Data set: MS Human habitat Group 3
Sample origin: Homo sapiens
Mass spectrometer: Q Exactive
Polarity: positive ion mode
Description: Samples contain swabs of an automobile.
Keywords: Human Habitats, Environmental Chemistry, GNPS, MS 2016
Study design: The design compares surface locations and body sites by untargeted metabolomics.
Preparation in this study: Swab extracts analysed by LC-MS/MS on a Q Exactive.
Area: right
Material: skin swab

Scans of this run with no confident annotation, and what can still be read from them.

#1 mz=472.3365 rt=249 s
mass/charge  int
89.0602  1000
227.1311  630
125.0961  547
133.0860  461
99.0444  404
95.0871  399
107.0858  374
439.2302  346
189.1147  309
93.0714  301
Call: Fragments with one fitting formula: 107.0858 C8H11+, 99.0444 C5H7O2+, 89.0602 C4H9O2+. No formula scored well. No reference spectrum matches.

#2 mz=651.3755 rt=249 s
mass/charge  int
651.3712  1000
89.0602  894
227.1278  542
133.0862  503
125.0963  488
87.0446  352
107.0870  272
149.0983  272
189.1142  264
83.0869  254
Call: Fragments with one fitting formula: 89.0602 C4H9O2+, 87.0446 C4H7O2+. No formula scored well. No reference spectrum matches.

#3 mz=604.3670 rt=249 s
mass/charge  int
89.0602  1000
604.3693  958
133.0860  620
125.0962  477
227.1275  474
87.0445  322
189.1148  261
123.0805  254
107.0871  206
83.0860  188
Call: Fragments with one fitting formula: 89.0602 C4H9O2+, 87.0445 C4H7O2+, 83.0860 C6H11+. Candidate ion formulas, none certain: C30H54NO11+ (88% of fragment height). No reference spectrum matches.

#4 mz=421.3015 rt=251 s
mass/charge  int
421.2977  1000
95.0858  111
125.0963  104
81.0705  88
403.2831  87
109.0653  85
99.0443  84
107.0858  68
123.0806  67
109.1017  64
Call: Fragments with one fitting formula: 109.1017 C8H13+, 109.0653 C7H9O+, 107.0858 C8H11+, 99.0443 C5H7O2+, 95.0858 C7H11+, 81.0705 C6H9+. No formula scored well. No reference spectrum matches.

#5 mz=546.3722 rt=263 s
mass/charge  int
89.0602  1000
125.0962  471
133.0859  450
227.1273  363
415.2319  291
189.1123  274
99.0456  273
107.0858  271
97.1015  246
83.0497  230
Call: Fragments with one fitting formula: 107.0858 C8H11+, 97.1015 C7H13+, 89.0602 C4H9O2+, 83.0497 C5H7O+. No formula scored well. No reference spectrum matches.

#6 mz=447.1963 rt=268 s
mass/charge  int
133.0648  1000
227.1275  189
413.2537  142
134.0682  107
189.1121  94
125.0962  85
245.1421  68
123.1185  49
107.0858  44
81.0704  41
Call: Candidate ion formulas, none certain: C19H31N2O10+ (82% of fragment height). If C19H31N2O10+: fragments: 227.1275 C12H19O4+, 189.1121 C9H17O4+, 133.0648 C9H9O+, 107.0858 C8H11+, 81.0704 C6H9+. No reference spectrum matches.

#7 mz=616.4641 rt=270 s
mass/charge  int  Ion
117.0912  1000  C6H13O2+
175.1328  474  C9H19O3+
227.1275  168  C12H19O4+
233.1744  136  C12H25O4+
115.0756  118  C6H11O2+
125.0962  111
89.0602  103  C4H9O2+
189.1117  75  C9H17O4+
118.0944  75
447.3463  65
Call: Tentatively PPG (10), CC(O)COC(C)COC(C)COC(C)COC(C)COC(C)COC(C)COC(C)COC(C)COC(C)CO (C30H62O11, [M+NH4]+).
Structure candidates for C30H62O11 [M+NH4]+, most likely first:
PPG (10), CC(O)COC(C)COC(C)COC(C)COC(C)COC(C)COC(C)COC(C)COC(C)COC(C)CO (67%)
CC(O)COC(C)COC(C)COC(C)COC(C)COCC(C)OCC(C)OCC(C)OCC(C)OCC(C)O (7%)
none of these (26%)

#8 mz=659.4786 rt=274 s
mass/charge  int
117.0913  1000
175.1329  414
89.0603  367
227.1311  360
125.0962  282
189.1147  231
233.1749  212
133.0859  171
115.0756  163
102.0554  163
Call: Fragments with one fitting formula: 117.0913 C6H13O2+, 115.0756 C6H11O2+, 102.0554 C4H8NO2+, 89.0603 C4H9O2+. No formula scored well. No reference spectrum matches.

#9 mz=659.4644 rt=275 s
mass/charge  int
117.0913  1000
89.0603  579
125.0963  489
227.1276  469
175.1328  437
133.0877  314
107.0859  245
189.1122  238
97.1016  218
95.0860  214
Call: Fragments with one fitting formula: 117.0913 C6H13O2+, 107.0859 C8H11+, 97.1016 C7H13+, 95.0860 C7H11+, 89.0603 C4H9O2+. No formula scored well. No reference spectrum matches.

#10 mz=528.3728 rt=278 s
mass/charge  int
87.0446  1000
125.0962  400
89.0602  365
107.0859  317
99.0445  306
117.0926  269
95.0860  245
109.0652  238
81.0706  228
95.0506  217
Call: Fragments with one fitting formula: 109.0652 C7H9O+, 107.0859 C8H11+, 99.0445 C5H7O2+, 95.0860 C7H11+, 89.0602 C4H9O2+, 87.0446 C4H7O2+, 81.0706 C6H9+. Candidate ion formulas, none certain: C25H54NO10+ (78% of fragment height). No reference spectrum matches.

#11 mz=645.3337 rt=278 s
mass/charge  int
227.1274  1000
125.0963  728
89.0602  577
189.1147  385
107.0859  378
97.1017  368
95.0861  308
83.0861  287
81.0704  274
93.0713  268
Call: Fragments with one fitting formula: 107.0859 C8H11+, 97.1017 C7H13+, 95.0861 C7H11+, 89.0602 C4H9O2+, 83.0861 C6H11+, 81.0704 C6H9+. No formula scored well. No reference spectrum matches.

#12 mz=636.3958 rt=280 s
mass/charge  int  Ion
227.1274  1000  C12H19O4+
125.0962  803
189.1120  700  C9H17O4+
97.1014  475  C7H13+
89.0601  449  C4H9O2+
245.1377  366
107.0860  362  C8H11+
133.1012  358
431.2628  323
151.1116  300  C10H15O+
Call: Tentative composition C31H58NO12+.

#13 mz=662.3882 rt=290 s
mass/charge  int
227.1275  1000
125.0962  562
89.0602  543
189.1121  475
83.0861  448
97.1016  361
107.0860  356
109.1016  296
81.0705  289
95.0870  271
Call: Fragments with one fitting formula: 109.1016 C8H13+, 107.0860 C8H11+, 97.1016 C7H13+, 89.0602 C4H9O2+, 83.0861 C6H11+, 81.0705 C6H9+. Candidate ion formulas, none certain: C36H56NO10+ (92% of fragment height). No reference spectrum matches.

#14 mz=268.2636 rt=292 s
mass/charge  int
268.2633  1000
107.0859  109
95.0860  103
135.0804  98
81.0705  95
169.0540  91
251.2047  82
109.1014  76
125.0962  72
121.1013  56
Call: Candidate ion formulas, none certain: C17H34NO+ (67% of fragment height). If C17H34NO+: fragments: 109.1014 C8H13+, 107.0859 C8H11+, 95.0860 C7H11+, 81.0705 C6H9+. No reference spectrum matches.

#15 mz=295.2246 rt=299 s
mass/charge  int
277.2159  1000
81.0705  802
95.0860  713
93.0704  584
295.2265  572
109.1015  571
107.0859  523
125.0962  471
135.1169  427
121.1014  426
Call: Neutral losses: H2O to 277.2159. Fragments with one fitting formula: 95.0860 C7H11+, 93.0704 C7H9+, 81.0705 C6H9+. No formula scored well. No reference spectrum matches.

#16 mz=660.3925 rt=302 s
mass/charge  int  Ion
227.1312  1000  C15H17NO+•
125.0978  779
107.0858  750  C8H11+
95.0860  564  C7H11+
109.1015  534  C8H13+
121.1028  524
97.1016  495  C7H13+
81.0704  489  C6H9+
189.1121  483  C9H17O4+
89.0601  465  C4H9O2+
Call: Tentative composition C33H58NO12+. The call may need more than this one scan.

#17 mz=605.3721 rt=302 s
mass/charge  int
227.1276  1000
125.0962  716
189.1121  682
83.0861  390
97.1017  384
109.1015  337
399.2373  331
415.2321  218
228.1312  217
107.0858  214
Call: Tentative composition C30H54NO11+.

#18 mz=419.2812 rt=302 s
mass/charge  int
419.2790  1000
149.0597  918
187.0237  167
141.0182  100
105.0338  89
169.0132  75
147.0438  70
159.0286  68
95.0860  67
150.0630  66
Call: Fragments with one fitting formula: 95.0860 C7H11+. Candidate ion formulas, none certain: C22H43O5S+ (80% of fragment height). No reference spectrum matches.

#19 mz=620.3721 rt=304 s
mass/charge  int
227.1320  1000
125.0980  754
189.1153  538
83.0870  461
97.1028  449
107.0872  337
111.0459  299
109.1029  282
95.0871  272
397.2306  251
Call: No formula scored well. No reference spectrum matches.

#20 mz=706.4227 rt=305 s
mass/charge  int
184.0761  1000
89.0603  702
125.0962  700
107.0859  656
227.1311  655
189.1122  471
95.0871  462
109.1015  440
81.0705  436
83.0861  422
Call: Fragments with one fitting formula: 109.1015 C8H13+, 107.0859 C8H11+, 89.0603 C4H9O2+, 83.0861 C6H11+, 81.0705 C6H9+. No formula scored well. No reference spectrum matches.

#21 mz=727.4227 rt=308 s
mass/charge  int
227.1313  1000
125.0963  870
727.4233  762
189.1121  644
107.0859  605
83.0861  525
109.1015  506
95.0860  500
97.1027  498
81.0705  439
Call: Fragments with one fitting formula: 109.1015 C8H13+, 107.0859 C8H11+, 95.0860 C7H11+, 83.0861 C6H11+, 81.0705 C6H9+. No formula scored well. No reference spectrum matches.

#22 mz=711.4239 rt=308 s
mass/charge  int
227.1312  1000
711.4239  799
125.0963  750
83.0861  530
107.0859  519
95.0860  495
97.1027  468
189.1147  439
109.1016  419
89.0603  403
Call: Fragments with one fitting formula: 109.1016 C8H13+, 107.0859 C8H11+, 95.0860 C7H11+, 89.0603 C4H9O2+, 83.0861 C6H11+. No formula scored well. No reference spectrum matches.

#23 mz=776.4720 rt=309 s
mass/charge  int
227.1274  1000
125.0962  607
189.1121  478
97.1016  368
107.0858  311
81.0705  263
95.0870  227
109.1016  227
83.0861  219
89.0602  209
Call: Fragments with one fitting formula: 109.1016 C8H13+, 107.0858 C8H11+, 97.1016 C7H13+, 89.0602 C4H9O2+, 83.0861 C6H11+, 81.0705 C6H9+. No formula scored well. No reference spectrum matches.

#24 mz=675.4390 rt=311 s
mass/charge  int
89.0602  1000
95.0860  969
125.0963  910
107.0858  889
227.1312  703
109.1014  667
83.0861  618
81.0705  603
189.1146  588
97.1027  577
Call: Fragments with one fitting formula: 109.1014 C8H13+, 107.0858 C8H11+, 95.0860 C7H11+, 89.0602 C4H9O2+, 83.0861 C6H11+, 81.0705 C6H9+. No formula scored well. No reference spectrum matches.

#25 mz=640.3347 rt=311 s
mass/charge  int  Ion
149.0233  1000  C8H5O3+
83.0861  856  C6H11+
477.2479  741  C26H37O8+ (C6H13NO4 lost)
111.0443  583  C6H7O2+
231.1014  338  C14H15O3+
101.0601  327  C5H9O2+
167.0338  320  C8H7O4+
129.0547  269  C6H9O3+
478.2520  263
359.1482  252  C20H23O6+
Call: Tentative composition C32H50NO12+.
Structure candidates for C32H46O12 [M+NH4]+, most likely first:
O=C(O)CCCCC(=O)OCCCCCCOC(=O)c1ccc(C(=O)OCCCCCCOC(=O)CCCCC(=O)O)cc1 (in silico) (12%)
none of these (88%)

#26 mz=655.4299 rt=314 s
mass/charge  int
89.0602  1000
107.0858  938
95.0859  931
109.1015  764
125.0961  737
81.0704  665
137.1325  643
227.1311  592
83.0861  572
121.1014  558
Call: Fragments with one fitting formula: 137.1325 C10H17+, 109.1015 C8H13+, 107.0858 C8H11+, 95.0859 C7H11+, 89.0602 C4H9O2+, 83.0861 C6H11+, 81.0704 C6H9+. No formula scored well. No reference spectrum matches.

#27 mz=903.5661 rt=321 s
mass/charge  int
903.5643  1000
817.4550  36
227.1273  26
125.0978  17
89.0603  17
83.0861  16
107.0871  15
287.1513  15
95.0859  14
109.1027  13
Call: Tentative composition C45H84NaO16+. This ion alone may not settle the call.

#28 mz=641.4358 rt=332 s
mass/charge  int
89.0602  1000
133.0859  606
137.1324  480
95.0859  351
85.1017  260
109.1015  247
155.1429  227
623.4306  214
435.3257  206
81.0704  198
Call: Fragments with one fitting formula: 137.1324 C10H17+, 109.1015 C8H13+, 95.0859 C7H11+, 89.0602 C4H9O2+, 85.1017 C6H13+, 81.0704 C6H9+. No formula scored well. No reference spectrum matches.

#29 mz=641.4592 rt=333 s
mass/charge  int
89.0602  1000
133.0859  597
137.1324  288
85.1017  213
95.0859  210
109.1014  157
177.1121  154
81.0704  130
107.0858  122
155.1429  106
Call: Fragments with one fitting formula: 137.1324 C10H17+, 109.1014 C8H13+, 107.0858 C8H11+, 95.0859 C7H11+, 89.0602 C4H9O2+, 85.1017 C6H13+, 81.0704 C6H9+. No formula scored well. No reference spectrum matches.

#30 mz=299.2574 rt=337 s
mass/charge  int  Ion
95.0860  1000  C7H11+
83.0861  853  C6H11+
81.0705  834  C6H9+
97.1016  831  C7H13+
109.1014  633  C8H13+ (C10H22O3 lost)
245.2262  501  C18H29+ (3 H2O lost)
263.2368  452  C18H31O+ (2 H2O lost)
283.2628  411
111.1171  394  C8H15+ (C10H20O3 lost)
123.1171  333  C9H15+ (C9H20O3 lost)
Call: Ion C18H35O3+, likely [M+H]+ of C18H34O3; structure open.
Structure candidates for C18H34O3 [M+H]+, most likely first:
FA 18:1+1O, CCCCCCCCC1OC1CCCCCCCC(=O)O (31%)
10-Oxooctadecanoic acid, CCCCCCCCC(=O)CCCCCCCCC(=O)O (5%)
12-Oxooctadecanoic acid, CCCCCCC(=O)CCCCCCCCCCC(=O)O (4%)
none of these (60%)

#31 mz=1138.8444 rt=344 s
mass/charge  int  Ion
117.0913  1000  C6H13O2+
175.1328  450  C9H19O3+
115.0756  395  C6H11O2+
99.0808  163  C6H11O+
87.0446  139  C4H7O2+
233.1743  137  C12H25O4+
157.1223  90  C9H17O2+
101.0965  86  C6H13O+
447.3459  83  C28H47O4+
97.0652  68  C6H9O+
Call: Tentatively CC(O)COC(C)COC(C)COC(C)COC(C)COC(C)COC(C)COC(C)COC(C)COC(C)COC(C)COC(C)COC(C)COC(C)COC(C)COC(C)COC(C)COC(C)COC(C)CO (C57H116O20, [M+NH4]+).
Structure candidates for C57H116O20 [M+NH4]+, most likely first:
CC(O)COC(C)COC(C)COC(C)COC(C)COC(C)COC(C)COC(C)COC(C)COC(C)COC(C)COC(C)COC(C)COC(C)COC(C)COC(C)COC(C)COC(C)COC(C)CO (62%)
none of these (38%)

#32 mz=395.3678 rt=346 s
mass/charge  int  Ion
395.3676  1000  C29H47+ precursor
145.1011  590  C11H13+
81.0705  544  C6H9+
159.1168  538  C12H15+
95.0860  417  C7H11+
89.0602  407
133.1012  398
147.1167  353  C11H15+
109.1015  291  C8H13+
195.1227  243
Call: Ion C29H47+, likely [M+H-2H2O]+ of C29H50O2; structure open. Class: Steroids and steroid derivatives.

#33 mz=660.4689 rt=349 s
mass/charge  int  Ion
227.1274  1000  C12H19O4+
125.0961  675
189.1120  580  C9H17O4+
97.1015  454  C7H13+
455.3457  441
95.0860  399  C7H11+
397.2216  396
81.0704  372  C6H9+
109.1014  369  C8H13+
625.4321  332  C35H61O9+ (H2O + NH3 lost)
Call: Tentative composition C35H66NO10+.

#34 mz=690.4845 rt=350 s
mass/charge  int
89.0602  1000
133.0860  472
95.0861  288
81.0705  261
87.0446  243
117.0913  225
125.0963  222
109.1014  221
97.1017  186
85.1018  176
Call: Fragments with one fitting formula: 117.0913 C6H13O2+, 109.1014 C8H13+, 97.1017 C7H13+, 95.0861 C7H11+, 89.0602 C4H9O2+, 87.0446 C4H7O2+, 85.1018 C6H13+, 81.0705 C6H9+. No formula scored well. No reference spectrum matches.
